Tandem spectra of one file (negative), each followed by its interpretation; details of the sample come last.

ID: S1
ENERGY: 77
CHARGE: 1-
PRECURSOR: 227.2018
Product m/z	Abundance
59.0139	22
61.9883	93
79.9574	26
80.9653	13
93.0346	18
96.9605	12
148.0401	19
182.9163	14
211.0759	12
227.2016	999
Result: Composition C14H27O2-; not identified further. RT = 0.7 min

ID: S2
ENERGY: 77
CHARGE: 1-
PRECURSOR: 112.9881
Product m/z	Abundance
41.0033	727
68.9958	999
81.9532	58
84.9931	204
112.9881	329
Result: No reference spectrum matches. Formula: undetermined. Losses from the precursor: CO to 84.9931. Fragments with one fitting formula: 41.0033 C2HO-. RT = 0.8 min

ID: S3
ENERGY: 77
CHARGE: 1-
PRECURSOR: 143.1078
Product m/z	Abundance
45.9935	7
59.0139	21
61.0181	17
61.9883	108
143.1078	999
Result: Composition C8H15O2-; not identified further. RT = 0.8 min

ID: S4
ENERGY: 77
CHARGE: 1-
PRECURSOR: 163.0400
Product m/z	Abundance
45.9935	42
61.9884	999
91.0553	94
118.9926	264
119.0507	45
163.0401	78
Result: Composition C9H7O3-; not identified further. Much of the strong signal is not assigned to this ion. RT = 0.8 min

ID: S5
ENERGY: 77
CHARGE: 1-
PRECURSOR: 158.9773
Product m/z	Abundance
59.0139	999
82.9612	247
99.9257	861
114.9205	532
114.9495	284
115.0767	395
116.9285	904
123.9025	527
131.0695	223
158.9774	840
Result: Composition C7H5Cl2-; not identified further. Possibly formed in the source. Much of the strong signal is not assigned to this ion. RT = 0.8 min

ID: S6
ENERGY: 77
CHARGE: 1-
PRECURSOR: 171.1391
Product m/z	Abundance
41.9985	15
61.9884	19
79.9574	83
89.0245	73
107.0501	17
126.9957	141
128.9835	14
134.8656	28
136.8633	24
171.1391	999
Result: Composition C10H19O2-; not identified further. RT = 0.8 min

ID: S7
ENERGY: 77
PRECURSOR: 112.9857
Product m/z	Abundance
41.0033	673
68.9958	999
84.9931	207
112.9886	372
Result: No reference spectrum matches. Formula: undetermined. Losses from the precursor: CO2 to 68.9958. Fragments with one fitting formula: 41.0033 C2HO-. RT = 0.8 min

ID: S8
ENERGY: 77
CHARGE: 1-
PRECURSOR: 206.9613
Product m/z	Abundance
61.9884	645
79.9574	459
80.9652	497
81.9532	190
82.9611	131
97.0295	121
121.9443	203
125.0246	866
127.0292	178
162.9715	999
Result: Likely inorganic or metal-containing ion. This scan alone may not settle the call. Estimated probability 0.78. RT = 0.8 min

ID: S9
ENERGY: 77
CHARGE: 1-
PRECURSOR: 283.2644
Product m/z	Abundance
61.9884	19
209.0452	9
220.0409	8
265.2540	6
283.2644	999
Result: Composition C18H35O2-; not identified further. RT = 0.8 min

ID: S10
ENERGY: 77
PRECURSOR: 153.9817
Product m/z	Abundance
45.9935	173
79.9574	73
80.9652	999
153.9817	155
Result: Likely 2-nitroethanesulfonic acid, O=[N+]([O-])CCS(=O)(=O)O (C2H5NO5S, [M-H]-). Likely class: Organic sulfonic acids and derivatives. Estimated probability 0.80. RT = 0.8 min.
Ranked candidates for C2H5NO5S [M-H]-: 2-nitroethanesulfonic acid, O=[N+]([O-])CCS(=O)(=O)O (80%); something else (20%)
Fragment ions: m/z 153.9817 precursor; m/z 80.9652 HO3S- (loss of C2H3NO2)

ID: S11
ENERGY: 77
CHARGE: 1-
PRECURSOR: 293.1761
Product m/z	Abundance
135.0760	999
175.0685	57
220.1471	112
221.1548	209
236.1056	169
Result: Likely formula C17H26O4 ([M-H]-, ion C17H25O4-). Much of the strong signal is not assigned to this ion. The spectrum may be mixed. RT = 0.8 min

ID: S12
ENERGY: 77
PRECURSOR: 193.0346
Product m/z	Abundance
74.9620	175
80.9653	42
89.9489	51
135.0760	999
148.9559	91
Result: Likely inorganic or metal-containing ion. This scan alone may not settle the call. Estimated probability 0.78. RT = 0.8 min

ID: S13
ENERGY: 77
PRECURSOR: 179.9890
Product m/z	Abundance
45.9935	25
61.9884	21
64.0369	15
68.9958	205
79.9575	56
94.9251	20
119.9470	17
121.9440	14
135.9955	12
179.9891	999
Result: Likely formula C3HF6NO ([M-H]-, ion C3F6NO-). This scan alone may not settle the call. Estimated probability 0.74. RT = 0.8 min.
Ranked candidates for C3HF6NO [M-H]-: N-(1,1,1,3,3,3-hexafluoropropan-2-ylidene)hydroxylamine, ON=C(C(F)(F)F)C(F)(F)F (21%); 2,2,2-trifluoro-N-(trifluoromethyl)acetamide, O=C(NC(F)(F)F)C(F)(F)F (20%); something else (59%)
Fragment ions: m/z 179.9891 precursor; m/z 68.9958 CF3-

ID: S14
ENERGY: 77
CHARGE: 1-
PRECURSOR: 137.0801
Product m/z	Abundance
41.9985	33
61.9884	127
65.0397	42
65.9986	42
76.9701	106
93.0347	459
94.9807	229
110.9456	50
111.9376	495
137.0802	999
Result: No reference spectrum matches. Formula: undetermined. RT = 0.8 min

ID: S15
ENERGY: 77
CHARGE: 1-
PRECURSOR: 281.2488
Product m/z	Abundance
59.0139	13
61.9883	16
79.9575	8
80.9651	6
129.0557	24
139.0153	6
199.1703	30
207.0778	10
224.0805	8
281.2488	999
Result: Composition C18H33O2-; not identified further. RT = 0.8 min

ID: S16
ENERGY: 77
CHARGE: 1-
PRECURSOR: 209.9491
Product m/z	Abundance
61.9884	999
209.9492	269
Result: Likely inorganic or metal-containing ion. This scan alone may not settle the call. Estimated probability 0.78. RT = 0.8 min

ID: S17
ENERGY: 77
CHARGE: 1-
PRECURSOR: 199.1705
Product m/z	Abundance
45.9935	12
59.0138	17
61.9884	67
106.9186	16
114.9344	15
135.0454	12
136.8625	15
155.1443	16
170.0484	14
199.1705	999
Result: Best ion formula, uncertain: C12H23O2-. Possibly formed in the source. RT = 0.8 min

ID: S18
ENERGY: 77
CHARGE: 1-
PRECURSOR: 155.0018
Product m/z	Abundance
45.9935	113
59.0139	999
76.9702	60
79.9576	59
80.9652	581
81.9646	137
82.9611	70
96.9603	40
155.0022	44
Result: Best ion formula, uncertain: C3H7O5S-. This spectrum alone may not be enough to confirm it. Estimated probability 0.84. RT = 0.9 min.
Fragment ions: m/z 155.0022 precursor; m/z 96.9603 HO4S- (loss of C3H6O); m/z 80.9652 HO3S- (loss of C3H6O2); m/z 76.9702 CHO2S- (loss of C2H6O3); m/z 59.0139 C2H3O2- (loss of CH4O3S)

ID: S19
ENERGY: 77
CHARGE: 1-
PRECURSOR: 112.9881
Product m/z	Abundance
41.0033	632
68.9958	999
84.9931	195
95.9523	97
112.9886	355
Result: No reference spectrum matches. Formula: undetermined. Losses from the precursor: CO to 84.9931. Fragments with one fitting formula: 41.0033 C2HO-. RT = 0.9 min

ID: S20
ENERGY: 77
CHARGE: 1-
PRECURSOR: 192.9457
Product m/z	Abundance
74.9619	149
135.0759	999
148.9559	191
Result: Likely inorganic or metal-containing ion. Estimated probability 0.80. The spectrum may be mixed. RT = 0.9 min

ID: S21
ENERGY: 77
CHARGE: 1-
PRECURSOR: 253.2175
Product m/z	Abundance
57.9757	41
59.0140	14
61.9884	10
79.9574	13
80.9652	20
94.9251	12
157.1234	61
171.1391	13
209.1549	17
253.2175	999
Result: Composition C16H29O2-; not identified further. RT = 0.9 min

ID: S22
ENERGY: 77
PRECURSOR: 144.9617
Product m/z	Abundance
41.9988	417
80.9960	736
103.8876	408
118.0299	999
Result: Composition C6H3Cl2-; not identified further. Possibly formed in the source. RT = 0.9 min

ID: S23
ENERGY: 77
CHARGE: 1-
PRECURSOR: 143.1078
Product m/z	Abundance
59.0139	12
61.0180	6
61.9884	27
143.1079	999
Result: Composition C8H15O2-; not identified further. RT = 0.9 min

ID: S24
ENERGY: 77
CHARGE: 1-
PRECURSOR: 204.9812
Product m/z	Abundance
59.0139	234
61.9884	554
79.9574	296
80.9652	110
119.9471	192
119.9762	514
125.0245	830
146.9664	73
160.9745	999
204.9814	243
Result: Composition C6H5O6S-; not identified further. Much of the strong signal is not assigned to this ion. The spectrum may be mixed. RT = 0.9 min

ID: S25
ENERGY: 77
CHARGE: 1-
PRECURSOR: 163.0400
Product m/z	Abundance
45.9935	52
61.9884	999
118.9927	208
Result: Composition C9H7O3-; not identified further. Much of the strong signal is not assigned to this ion. RT = 0.9 min

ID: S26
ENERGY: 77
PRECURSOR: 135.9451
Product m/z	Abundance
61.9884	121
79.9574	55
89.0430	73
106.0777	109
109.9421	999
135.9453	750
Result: Likely inorganic or metal-containing ion. Estimated probability 0.80. The spectrum may be mixed. RT = 0.9 min

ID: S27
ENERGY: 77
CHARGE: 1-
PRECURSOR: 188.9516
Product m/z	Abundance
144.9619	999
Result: Composition C7H3Cl2O2-; not identified further. This scan alone may not settle the call. Estimated probability 0.98. RT = 0.9 min.
Fragment ions: m/z 144.9619 C6H3Cl2- (loss of CO2)

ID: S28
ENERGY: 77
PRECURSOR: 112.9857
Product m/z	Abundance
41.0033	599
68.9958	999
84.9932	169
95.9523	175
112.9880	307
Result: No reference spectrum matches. Formula: undetermined. Losses from the precursor: CO2 to 68.9958. Fragments with one fitting formula: 41.0033 C2HO-. RT = 0.9 min

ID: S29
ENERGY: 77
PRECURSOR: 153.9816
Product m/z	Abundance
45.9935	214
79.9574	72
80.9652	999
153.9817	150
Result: Likely 2-nitroethanesulfonic acid, O=[N+]([O-])CCS(=O)(=O)O (C2H5NO5S, [M-H]-). Likely class: Organic sulfonic acids and derivatives. Estimated probability 0.80. RT = 0.9 min.
Ranked candidates for C2H5NO5S [M-H]-: 2-nitroethanesulfonic acid, O=[N+]([O-])CCS(=O)(=O)O (80%); something else (20%)
Fragment ions: m/z 153.9817 precursor; m/z 80.9652 HO3S- (loss of C2H3NO2)

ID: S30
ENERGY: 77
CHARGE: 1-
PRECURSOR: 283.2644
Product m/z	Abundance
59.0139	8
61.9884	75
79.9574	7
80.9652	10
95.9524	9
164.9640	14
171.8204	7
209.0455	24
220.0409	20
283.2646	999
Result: Composition C18H35O2-; not identified further. RT = 0.9 min

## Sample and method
Source: Mus musculus
Instrument: Thermo orbitrap exploris 240
Genotype: control (empty vector)
Time: 6 h
Material: differentiated brown adipocytes
Treatment: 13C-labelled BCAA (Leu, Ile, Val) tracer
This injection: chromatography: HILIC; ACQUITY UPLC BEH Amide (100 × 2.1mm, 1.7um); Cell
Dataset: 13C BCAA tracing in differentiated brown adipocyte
